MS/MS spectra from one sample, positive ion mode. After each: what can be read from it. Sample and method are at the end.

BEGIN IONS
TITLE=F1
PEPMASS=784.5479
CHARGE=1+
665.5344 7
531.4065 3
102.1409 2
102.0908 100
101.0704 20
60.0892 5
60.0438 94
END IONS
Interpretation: Low-mass fragments fit 101.0704 C4H9N2O+, 60.0438 C2H6NO+. Retention time: 566 s.

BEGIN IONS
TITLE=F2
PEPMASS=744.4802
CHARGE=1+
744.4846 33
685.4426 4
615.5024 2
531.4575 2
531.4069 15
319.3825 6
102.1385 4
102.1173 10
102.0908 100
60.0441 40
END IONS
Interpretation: Low-mass fragments fit 60.0441 C2H6NO+. Tentative formulas, best first: C39H71NO10P+ 0.38. Retention time: 570 s.

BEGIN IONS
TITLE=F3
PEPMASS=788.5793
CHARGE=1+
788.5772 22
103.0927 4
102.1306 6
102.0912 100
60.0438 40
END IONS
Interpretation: Low-mass fragments fit 102.0912 C5H12NO+, 60.0438 C2H6NO+. Retention time: 571 s.

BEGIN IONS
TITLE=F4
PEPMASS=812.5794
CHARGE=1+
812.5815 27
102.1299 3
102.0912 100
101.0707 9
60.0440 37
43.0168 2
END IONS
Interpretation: Low-mass fragments fit 102.0912 C5H12NO+, 101.0707 C4H9N2O+, 60.0440 C2H6NO+. Retention time: 571 s.

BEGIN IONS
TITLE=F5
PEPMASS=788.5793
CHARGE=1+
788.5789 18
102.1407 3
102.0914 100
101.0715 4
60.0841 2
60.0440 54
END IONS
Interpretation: Low-mass fragments fit 102.0914 C5H12NO+, 60.0440 C2H6NO+. Retention time: 572 s.

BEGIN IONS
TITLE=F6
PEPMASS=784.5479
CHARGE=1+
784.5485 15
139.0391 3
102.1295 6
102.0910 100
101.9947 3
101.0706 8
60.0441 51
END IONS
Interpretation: Low-mass fragments fit 101.0706 C4H9N2O+, 60.0441 C2H6NO+. Retention time: 573 s.

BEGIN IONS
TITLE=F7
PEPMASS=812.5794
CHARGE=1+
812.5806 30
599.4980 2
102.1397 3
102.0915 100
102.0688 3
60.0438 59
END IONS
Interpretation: Low-mass fragments fit 102.0915 C5H12NO+, 60.0438 C2H6NO+. Retention time: 573 s.

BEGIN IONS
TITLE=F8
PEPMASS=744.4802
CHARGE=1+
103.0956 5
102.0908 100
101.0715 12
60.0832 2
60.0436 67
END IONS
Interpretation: Low-mass fragments fit 101.0715 C4H9N2O+, 60.0436 C2H6NO+. Retention time: 574 s.

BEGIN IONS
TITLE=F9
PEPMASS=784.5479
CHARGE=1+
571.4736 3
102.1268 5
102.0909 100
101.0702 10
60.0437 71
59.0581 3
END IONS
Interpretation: Ion formula probably C43H79NO9P+. Retention time: 575 s.
Peaks:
  m/z 60.0437 C2H6NO+
  m/z 102.0909 C5H12NO+
  m/z 102.1268 C6H16N+

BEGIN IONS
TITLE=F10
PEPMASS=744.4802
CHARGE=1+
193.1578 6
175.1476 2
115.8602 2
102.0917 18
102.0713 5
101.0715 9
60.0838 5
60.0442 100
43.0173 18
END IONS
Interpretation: Low-mass fragments fit 102.0917 C5H12NO+, 101.0715 C4H9N2O+, 60.0442 C2H6NO+, 43.0173 C2H3O+. Retention time: 576 s.

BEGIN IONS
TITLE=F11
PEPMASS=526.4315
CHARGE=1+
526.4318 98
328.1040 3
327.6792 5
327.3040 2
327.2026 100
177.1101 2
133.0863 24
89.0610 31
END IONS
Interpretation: The ion is C27H60NO8+. This scan alone may not settle the call. Retention time: 576 s.

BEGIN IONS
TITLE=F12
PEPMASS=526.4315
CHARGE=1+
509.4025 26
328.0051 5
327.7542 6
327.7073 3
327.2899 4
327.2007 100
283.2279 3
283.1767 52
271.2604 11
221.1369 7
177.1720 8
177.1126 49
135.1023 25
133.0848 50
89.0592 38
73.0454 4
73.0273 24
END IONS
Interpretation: Likely formula C27H56O8 ([M+NH4]+, ion C27H60NO8+). Class: Organooxygen compounds. Retention time: 576 s.
Peaks:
  m/z 135.1023 C6H15O3+
  m/z 327.2007 C14H31O8+
  m/z 509.4025 C27H57O8+ (loss of NH3)

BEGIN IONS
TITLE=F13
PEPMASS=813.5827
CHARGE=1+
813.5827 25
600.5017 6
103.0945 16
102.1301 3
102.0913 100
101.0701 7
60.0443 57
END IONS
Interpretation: Low-mass fragments fit 102.0913 C5H12NO+, 101.0701 C4H9N2O+, 60.0443 C2H6NO+. Retention time: 577 s.

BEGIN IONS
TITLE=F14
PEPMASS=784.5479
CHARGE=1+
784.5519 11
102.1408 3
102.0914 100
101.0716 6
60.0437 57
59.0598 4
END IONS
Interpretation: Ion formula probably C43H79NO9P+. Retention time: 577 s.
Peaks:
  m/z 60.0437 C2H6NO+
  m/z 102.0914 C5H12NO+
  m/z 784.5519 C43H79NO9P+ precursor

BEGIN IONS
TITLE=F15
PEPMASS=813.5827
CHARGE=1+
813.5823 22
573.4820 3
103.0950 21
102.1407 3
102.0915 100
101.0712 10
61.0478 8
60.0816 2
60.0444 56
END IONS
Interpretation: Low-mass fragments fit 102.0915 C5H12NO+, 101.0712 C4H9N2O+, 60.0444 C2H6NO+. Retention time: 578 s.

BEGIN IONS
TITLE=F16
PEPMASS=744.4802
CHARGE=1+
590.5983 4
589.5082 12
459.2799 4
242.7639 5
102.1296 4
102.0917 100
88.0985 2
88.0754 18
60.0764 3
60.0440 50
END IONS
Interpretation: Low-mass fragments fit 102.0917 C5H12NO+, 88.0754 C4H10NO+, 60.0440 C2H6NO+. Tentative formulas, best first: C39H71NO10P+ 0.35. Retention time: 579 s.

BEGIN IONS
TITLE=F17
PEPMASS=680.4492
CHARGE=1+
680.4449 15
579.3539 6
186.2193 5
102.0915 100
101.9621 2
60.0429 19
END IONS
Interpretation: Ion formula probably C34H67NO10P+. This scan alone may not settle the call. Retention time: 580 s.

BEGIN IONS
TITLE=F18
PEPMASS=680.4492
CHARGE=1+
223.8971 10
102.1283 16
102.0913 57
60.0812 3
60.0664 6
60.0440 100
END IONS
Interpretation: Ion formula probably C34H67NO10P+. This scan alone may not settle the call. Retention time: 580 s.

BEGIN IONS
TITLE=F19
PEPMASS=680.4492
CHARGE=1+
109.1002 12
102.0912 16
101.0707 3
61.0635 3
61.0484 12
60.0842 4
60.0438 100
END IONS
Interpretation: Ion formula probably C34H67NO10P+. This scan alone may not settle the call. Retention time: 580 s.
Peaks:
  m/z 109.1002 C8H13+

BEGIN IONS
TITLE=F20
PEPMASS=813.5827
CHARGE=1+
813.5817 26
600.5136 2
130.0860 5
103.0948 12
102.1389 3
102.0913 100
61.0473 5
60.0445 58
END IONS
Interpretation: Low-mass fragments fit 102.0913 C5H12NO+, 60.0445 C2H6NO+. Retention time: 580 s.

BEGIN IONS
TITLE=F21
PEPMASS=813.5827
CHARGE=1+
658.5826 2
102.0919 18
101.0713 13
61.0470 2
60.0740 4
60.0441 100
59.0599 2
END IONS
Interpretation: Low-mass fragments fit 102.0919 C5H12NO+, 101.0713 C4H9N2O+, 60.0441 C2H6NO+. Retention time: 581 s.

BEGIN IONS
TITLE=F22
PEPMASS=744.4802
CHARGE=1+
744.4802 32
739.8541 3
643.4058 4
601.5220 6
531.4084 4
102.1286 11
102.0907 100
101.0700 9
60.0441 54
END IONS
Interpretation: Low-mass fragments fit 101.0700 C4H9N2O+, 60.0441 C2H6NO+. Retention time: 582 s.

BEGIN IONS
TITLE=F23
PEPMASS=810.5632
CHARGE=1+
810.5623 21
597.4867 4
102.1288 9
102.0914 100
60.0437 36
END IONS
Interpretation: Low-mass fragments fit 102.0914 C5H12NO+, 60.0437 C2H6NO+. Retention time: 582 s.

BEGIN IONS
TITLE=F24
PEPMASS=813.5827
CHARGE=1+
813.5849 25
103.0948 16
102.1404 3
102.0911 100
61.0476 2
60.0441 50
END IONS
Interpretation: Low-mass fragments fit 102.0911 C5H12NO+, 60.0441 C2H6NO+. Retention time: 583 s.

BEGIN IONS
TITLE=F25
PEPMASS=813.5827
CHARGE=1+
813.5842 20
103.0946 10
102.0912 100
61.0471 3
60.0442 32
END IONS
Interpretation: Low-mass fragments fit 102.0912 C5H12NO+, 60.0442 C2H6NO+. Retention time: 584 s.

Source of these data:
Source: Thapsia garganica
Preparation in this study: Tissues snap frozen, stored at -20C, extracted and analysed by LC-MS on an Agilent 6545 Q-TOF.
Data set: Thapsia Chemical Defense
MassIVE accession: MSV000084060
